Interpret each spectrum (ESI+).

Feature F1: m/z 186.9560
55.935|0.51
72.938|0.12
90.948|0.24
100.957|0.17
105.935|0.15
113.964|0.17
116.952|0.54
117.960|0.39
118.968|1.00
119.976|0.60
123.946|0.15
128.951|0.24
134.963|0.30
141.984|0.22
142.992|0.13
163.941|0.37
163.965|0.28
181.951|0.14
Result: Reads as inorganic or metal-containing ion. (p = 0.80). Eluted at 6.1 min.

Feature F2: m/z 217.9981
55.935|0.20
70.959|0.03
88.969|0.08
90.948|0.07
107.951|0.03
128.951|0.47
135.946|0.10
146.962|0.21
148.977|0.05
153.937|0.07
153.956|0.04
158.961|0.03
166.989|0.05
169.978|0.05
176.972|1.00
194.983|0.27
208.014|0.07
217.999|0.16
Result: Reads as inorganic or metal-containing ion. (p = 0.80). Eluted at 6.1 min.

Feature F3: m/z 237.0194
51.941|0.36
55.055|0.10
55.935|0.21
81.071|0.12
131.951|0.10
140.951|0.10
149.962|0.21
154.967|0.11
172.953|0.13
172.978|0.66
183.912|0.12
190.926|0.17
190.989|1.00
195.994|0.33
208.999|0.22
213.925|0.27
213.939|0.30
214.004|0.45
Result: Reads as inorganic or metal-containing ion. (p = 0.80). Eluted at 6.1 min.

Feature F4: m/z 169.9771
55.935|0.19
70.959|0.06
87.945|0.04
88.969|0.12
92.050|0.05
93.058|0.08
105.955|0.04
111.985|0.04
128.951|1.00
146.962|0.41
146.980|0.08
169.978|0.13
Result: Reads as inorganic or metal-containing ion. (p = 0.80). Eluted at 6.1 min.

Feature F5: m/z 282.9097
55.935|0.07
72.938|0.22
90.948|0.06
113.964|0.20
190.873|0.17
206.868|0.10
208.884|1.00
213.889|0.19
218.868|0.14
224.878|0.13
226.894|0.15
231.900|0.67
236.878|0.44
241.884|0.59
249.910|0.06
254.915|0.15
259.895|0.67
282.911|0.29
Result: Reads as inorganic or metal-containing ion. (p = 0.80). Eluted at 6.1 min.

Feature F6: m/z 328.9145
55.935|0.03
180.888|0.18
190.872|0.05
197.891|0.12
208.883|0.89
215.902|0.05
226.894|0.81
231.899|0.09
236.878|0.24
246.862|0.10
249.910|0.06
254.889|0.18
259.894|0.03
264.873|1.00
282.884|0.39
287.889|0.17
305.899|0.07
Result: Reads as inorganic or metal-containing ion. (p = 0.80). Eluted at 6.1 min.

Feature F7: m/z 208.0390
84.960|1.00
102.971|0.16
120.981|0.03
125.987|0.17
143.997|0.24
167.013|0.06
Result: Likely calcium adduct ion: CaC7H10N3O2+. (p = 0.80). Eluted at 6.1 min.

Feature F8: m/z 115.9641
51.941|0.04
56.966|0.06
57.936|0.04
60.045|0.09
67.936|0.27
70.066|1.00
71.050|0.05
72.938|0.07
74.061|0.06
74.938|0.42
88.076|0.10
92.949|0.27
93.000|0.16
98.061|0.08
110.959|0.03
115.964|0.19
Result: Likely nickel adduct ion: NiC2H4NO+. A better scan would help confirm this. (p = 0.81). Eluted at 6.1 min.

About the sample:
Instrument: Q Exactive Plus
This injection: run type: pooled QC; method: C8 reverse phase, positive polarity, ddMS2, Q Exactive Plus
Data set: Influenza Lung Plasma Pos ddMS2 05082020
